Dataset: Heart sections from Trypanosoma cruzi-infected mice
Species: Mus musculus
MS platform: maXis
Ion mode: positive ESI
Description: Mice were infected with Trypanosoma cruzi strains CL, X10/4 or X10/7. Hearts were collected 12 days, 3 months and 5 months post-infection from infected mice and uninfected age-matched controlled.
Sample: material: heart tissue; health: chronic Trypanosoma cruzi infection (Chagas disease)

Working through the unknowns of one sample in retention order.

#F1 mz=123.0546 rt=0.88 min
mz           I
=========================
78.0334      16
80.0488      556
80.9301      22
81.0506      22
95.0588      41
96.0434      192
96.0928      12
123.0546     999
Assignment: [M+H]+ of C6H6N2O, probably Nicotinamide, NC(=O)c1cccnc1. Estimated probability 0.89.
Ranked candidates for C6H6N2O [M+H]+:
  Nicotinamide, NC(=O)c1cccnc1 0.89
  other 0.11
Annotated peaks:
  80.0488 = C5H6N+ loss of HNCO
  96.0434 = C5H6NO+ loss of HCN
  123.0546 = precursor

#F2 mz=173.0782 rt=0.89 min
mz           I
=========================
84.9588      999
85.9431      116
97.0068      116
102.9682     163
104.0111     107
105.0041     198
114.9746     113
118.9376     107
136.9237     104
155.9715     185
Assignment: Likely inorganic or metal-containing ion. This scan alone may not settle the call. Estimated probability 0.64.

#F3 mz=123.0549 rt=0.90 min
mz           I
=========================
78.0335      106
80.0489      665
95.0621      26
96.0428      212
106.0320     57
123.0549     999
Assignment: [M+H]+ of C6H6N2O, probably Nicotinamide, NC(=O)c1cccnc1. Class: Pyridines and derivatives. This scan alone may not settle the call. Estimated probability 0.78.
Ranked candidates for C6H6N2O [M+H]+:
  Nicotinamide, NC(=O)c1cccnc1 0.78
  other 0.22
Annotated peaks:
  78.0335 = C5H4N+ loss of CH3NO
  80.0489 = C5H6N+ loss of HNCO
  123.0549 = precursor

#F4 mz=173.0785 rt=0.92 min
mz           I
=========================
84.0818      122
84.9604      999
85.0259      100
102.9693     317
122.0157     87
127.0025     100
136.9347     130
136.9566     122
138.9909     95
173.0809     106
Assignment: Likely inorganic or metal-containing ion. This scan alone may not settle the call. Estimated probability 0.68.

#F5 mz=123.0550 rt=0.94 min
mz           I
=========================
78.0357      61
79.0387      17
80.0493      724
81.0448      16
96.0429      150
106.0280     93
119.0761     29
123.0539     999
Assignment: [M+H]+ of C6H6N2O, probably Nicotinamide, NC(=O)c1cccnc1. Estimated probability 0.89.
Ranked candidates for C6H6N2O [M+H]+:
  Nicotinamide, NC(=O)c1cccnc1 0.89
  other 0.11
Annotated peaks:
  80.0493 = C5H6N+ loss of HNCO
  96.0429 = C5H6NO+ loss of HCN
  106.0280 = C6H4NO+ loss of NH3
  123.0539 = precursor

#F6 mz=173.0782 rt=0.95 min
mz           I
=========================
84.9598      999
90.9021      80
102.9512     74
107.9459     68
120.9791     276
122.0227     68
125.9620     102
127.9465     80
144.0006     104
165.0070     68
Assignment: Likely inorganic or metal-containing ion. This scan alone may not settle the call. Estimated probability 0.56.

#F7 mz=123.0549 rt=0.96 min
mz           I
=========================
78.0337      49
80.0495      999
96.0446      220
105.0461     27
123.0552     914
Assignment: [M+H]+ of C6H6N2O, probably Nicotinamide, NC(=O)c1cccnc1. Class: Pyridines and derivatives. Estimated probability 0.89.
Ranked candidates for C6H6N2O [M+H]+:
  Nicotinamide, NC(=O)c1cccnc1 0.89
  other 0.11
Annotated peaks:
  78.0337 = C5H4N+ loss of CH3NO
  80.0495 = C5H6N+ loss of HNCO
  96.0446 = C5H6NO+ loss of HCN
  123.0552 = precursor

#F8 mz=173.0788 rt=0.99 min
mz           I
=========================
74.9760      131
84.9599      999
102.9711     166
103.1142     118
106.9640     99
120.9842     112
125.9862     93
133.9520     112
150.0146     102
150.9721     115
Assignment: Likely inorganic or metal-containing ion. This scan alone may not settle the call. Estimated probability 0.76.

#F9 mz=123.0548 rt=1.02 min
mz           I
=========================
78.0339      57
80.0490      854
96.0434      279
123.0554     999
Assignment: [M+H]+ of C6H6N2O, probably Nicotinamide, NC(=O)c1cccnc1. Estimated probability 0.89.
Ranked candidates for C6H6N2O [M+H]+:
  Nicotinamide, NC(=O)c1cccnc1 0.89
  other 0.11
Annotated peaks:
  78.0339 = C5H4N+ loss of CH3NO
  80.0490 = C5H6N+ loss of HNCO
  96.0434 = C5H6NO+ loss of HCN
  123.0554 = precursor

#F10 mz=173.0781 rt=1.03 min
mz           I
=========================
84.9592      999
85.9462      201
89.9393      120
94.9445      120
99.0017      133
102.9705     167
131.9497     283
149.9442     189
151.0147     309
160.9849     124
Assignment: Likely inorganic or metal-containing ion. This scan alone may not settle the call. Estimated probability 0.63.

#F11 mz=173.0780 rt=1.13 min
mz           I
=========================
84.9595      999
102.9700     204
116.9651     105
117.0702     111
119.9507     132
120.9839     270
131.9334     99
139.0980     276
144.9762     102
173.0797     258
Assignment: Best ion formula, uncertain: C6H14NaO4+. Another ion of the same compound would help confirm this. Some main peaks are unassigned, so the spectrum may be mixed.

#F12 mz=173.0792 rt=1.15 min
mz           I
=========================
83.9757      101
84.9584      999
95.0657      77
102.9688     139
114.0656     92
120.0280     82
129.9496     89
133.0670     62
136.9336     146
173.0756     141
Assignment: Likely inorganic or metal-containing ion. This scan alone may not settle the call. Estimated probability 0.65.

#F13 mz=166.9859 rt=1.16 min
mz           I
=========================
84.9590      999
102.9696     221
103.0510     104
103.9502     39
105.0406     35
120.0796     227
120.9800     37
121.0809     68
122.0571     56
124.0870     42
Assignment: Likely inorganic or metal-containing ion. Estimated probability 0.80.

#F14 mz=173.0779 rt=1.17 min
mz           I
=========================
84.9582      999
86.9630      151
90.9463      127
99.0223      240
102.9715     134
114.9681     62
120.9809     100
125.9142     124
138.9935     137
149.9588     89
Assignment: Best ion formula, uncertain: C6H14NaO4+. Another ion of the same compound would help confirm this. Some main peaks are unassigned, so the spectrum may be mixed.

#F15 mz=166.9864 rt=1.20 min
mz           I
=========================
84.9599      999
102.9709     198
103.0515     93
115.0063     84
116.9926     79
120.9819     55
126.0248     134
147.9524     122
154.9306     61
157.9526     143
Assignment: Likely inorganic or metal-containing ion. Estimated probability 0.80.

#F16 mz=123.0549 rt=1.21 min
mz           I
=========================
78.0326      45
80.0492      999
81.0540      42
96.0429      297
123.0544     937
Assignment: [M+H]+ of C6H6N2O, probably Nicotinamide, NC(=O)c1cccnc1. Estimated probability 0.90.
Ranked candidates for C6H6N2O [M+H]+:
  Nicotinamide, NC(=O)c1cccnc1 0.90
  other 0.10
Annotated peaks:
  78.0326 = C5H4N+ loss of CH3NO
  80.0492 = C5H6N+ loss of HNCO
  96.0429 = C5H6NO+ loss of HCN
  123.0544 = precursor

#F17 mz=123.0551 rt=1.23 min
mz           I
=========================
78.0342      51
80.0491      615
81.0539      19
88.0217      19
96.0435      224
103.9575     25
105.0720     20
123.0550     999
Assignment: [M+H]+ of C6H6N2O, probably Nicotinamide, NC(=O)c1cccnc1. Class: Pyridines and derivatives. Estimated probability 0.89.
Ranked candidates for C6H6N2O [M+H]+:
  Nicotinamide, NC(=O)c1cccnc1 0.89
  other 0.11
Annotated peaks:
  78.0342 = C5H4N+ loss of CH3NO
  80.0491 = C5H6N+ loss of HNCO
  96.0435 = C5H6NO+ loss of HCN
  123.0550 = precursor

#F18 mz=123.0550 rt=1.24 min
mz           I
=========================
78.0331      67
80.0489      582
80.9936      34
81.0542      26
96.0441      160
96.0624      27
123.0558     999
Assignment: [M+H]+ of C6H6N2O, probably Nicotinamide, NC(=O)c1cccnc1. Estimated probability 0.89.
Ranked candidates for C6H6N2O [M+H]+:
  Nicotinamide, NC(=O)c1cccnc1 0.89
  other 0.11
Annotated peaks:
  78.0331 = C5H4N+ loss of CH3NO
  80.0489 = C5H6N+ loss of HNCO
  96.0441 = C5H6NO+ loss of HCN
  123.0558 = precursor

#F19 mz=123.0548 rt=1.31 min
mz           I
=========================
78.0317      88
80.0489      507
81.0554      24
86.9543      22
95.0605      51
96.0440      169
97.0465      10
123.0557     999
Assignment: [M+H]+ of C6H6N2O, probably Nicotinamide, NC(=O)c1cccnc1. Estimated probability 0.89.
Ranked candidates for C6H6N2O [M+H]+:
  Nicotinamide, NC(=O)c1cccnc1 0.89
  other 0.11
Annotated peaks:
  80.0489 = C5H6N+ loss of HNCO
  95.0605 = C5H7N2+ loss of CO
  96.0440 = C5H6NO+ loss of HCN
  123.0557 = precursor

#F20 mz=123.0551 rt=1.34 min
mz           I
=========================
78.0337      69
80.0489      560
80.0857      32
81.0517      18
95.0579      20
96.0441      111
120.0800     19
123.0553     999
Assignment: [M+H]+ of C6H6N2O, probably Nicotinamide, NC(=O)c1cccnc1. Estimated probability 0.89.
Ranked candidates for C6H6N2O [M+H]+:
  Nicotinamide, NC(=O)c1cccnc1 0.89
  other 0.11
Annotated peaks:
  78.0337 = C5H4N+ loss of CH3NO
  80.0489 = C5H6N+ loss of HNCO
  96.0441 = C5H6NO+ loss of HCN
  123.0553 = precursor

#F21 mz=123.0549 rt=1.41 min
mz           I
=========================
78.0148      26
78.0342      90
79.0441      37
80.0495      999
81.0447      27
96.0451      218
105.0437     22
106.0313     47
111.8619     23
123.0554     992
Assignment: [M+H]+ of C6H6N2O, probably Nicotinamide, NC(=O)c1cccnc1. Class: Pyridines and derivatives. Estimated probability 0.90.
Ranked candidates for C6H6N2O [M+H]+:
  Nicotinamide, NC(=O)c1cccnc1 0.90
  other 0.10
Annotated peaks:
  78.0342 = C5H4N+ loss of CH3NO
  80.0495 = C5H6N+ loss of HNCO
  123.0554 = precursor

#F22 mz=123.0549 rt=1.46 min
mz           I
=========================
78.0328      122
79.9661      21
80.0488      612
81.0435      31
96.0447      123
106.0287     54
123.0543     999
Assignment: [M+H]+ of C6H6N2O, probably Nicotinamide, NC(=O)c1cccnc1. Estimated probability 0.89.
Ranked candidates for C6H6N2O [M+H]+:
  Nicotinamide, NC(=O)c1cccnc1 0.89
  other 0.11
Annotated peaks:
  78.0328 = C5H4N+ loss of CH3NO
  80.0488 = C5H6N+ loss of HNCO
  81.0435 = C4H5N2+ loss of C2H2O
  96.0447 = C5H6NO+ loss of HCN
  106.0287 = C6H4NO+ loss of NH3
  123.0543 = precursor

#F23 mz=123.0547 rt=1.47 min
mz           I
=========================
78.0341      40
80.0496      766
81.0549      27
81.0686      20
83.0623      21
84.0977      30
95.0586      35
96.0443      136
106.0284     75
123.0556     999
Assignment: [M+H]+ of C6H6N2O, probably Nicotinamide, NC(=O)c1cccnc1. Class: Pyridines and derivatives. Estimated probability 0.89.
Ranked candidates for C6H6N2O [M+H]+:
  Nicotinamide, NC(=O)c1cccnc1 0.89
  other 0.11
Annotated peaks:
  78.0341 = C5H4N+ loss of CH3NO
  80.0496 = C5H6N+ loss of HNCO
  96.0443 = C5H6NO+ loss of HCN
  106.0284 = C6H4NO+ loss of NH3
  123.0556 = precursor

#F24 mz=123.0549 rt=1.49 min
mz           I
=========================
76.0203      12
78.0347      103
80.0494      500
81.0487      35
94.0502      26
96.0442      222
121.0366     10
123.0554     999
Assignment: [M+H]+ of C6H6N2O, probably Nicotinamide, NC(=O)c1cccnc1. Estimated probability 0.90.
Ranked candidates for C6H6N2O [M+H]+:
  Nicotinamide, NC(=O)c1cccnc1 0.90
  other 0.10
Annotated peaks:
  80.0494 = C5H6N+ loss of HNCO
  96.0442 = C5H6NO+ loss of HCN
  123.0554 = precursor

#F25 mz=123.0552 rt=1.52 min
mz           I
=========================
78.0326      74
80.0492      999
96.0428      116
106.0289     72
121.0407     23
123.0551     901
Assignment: [M+H]+ of C6H6N2O, probably Nicotinamide, NC(=O)c1cccnc1. Class: Pyridines and derivatives. Estimated probability 0.89.
Ranked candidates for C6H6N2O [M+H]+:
  Nicotinamide, NC(=O)c1cccnc1 0.89
  other 0.11
Annotated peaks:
  78.0326 = C5H4N+ loss of CH3NO
  80.0492 = C5H6N+ loss of HNCO
  106.0289 = C6H4NO+ loss of NH3
  123.0551 = precursor

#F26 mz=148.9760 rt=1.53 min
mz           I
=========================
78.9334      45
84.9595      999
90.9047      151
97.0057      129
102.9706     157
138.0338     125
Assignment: Likely iron adduct ion: FeC2H7NO3+. Estimated probability 0.96.

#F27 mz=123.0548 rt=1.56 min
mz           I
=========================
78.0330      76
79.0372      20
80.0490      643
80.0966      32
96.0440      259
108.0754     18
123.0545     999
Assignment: [M+H]+ of C6H6N2O, probably Nicotinamide, NC(=O)c1cccnc1. Class: Pyridines and derivatives. Estimated probability 0.89.
Ranked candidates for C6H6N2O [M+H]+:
  Nicotinamide, NC(=O)c1cccnc1 0.89
  other 0.11
Annotated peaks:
  78.0330 = C5H4N+ loss of CH3NO
  80.0490 = C5H6N+ loss of HNCO
  96.0440 = C5H6NO+ loss of HCN
  123.0545 = precursor

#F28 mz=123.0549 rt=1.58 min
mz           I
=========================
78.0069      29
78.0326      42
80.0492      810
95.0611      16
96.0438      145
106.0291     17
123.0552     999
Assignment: [M+H]+ of C6H6N2O, probably Nicotinamide, NC(=O)c1cccnc1. Estimated probability 0.89.
Ranked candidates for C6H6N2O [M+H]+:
  Nicotinamide, NC(=O)c1cccnc1 0.89
  other 0.11
Annotated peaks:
  78.0326 = C5H4N+ loss of CH3NO
  80.0492 = C5H6N+ loss of HNCO
  96.0438 = C5H6NO+ loss of HCN
  123.0552 = precursor

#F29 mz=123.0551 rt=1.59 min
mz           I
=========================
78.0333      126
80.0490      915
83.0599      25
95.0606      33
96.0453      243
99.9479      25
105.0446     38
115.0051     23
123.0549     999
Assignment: [M+H]+ of C6H6N2O, probably Nicotinamide, NC(=O)c1cccnc1. Class: Pyridines and derivatives. Estimated probability 0.89.
Ranked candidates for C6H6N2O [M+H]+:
  Nicotinamide, NC(=O)c1cccnc1 0.89
  other 0.11
Annotated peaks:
  78.0333 = C5H4N+ loss of CH3NO
  80.0490 = C5H6N+ loss of HNCO
  105.0446 = C6H5N2+ loss of H2O
  123.0549 = precursor

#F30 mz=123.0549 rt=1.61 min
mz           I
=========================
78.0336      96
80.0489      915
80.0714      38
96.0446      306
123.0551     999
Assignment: [M+H]+ of C6H6N2O, probably Nicotinamide, NC(=O)c1cccnc1. Class: Pyridines and derivatives. Estimated probability 0.89.
Ranked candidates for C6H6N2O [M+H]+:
  Nicotinamide, NC(=O)c1cccnc1 0.89
  other 0.11
Annotated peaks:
  78.0336 = C5H4N+ loss of CH3NO
  80.0489 = C5H6N+ loss of HNCO
  96.0446 = C5H6NO+ loss of HCN
  123.0551 = precursor
